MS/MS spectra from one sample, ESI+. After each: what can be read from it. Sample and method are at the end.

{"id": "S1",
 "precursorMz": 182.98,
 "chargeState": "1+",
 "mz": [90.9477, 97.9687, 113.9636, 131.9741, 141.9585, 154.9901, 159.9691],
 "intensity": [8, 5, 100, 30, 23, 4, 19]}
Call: Reads as inorganic or metal-containing ion. Elutes at 788 s.

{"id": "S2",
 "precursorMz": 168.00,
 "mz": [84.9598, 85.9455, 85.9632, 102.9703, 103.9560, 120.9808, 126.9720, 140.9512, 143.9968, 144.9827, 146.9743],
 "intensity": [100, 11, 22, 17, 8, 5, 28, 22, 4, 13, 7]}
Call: Reads as inorganic or metal-containing ion. Elutes at 792 s.

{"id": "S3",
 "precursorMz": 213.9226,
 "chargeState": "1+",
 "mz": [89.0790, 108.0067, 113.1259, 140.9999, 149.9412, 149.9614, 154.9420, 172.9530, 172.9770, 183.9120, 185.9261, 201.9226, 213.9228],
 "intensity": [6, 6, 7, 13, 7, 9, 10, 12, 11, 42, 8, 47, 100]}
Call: Reads as inorganic or metal-containing ion. Elutes at 840 s.

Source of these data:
Source given for the study: environmental samples
Instrument: Q Exactive
Study design: Non-targeted LC-MS/MS of dissolved organic matter extracted from coral reef seawater collected during a cruise across several reef sites. The design compares reef water samples from different sites, with system blanks as controls.
Material: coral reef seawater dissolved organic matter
Setting: coral reef
Extract: PPL solid phase extraction
Title: Coral Reef DOM - HRAMP
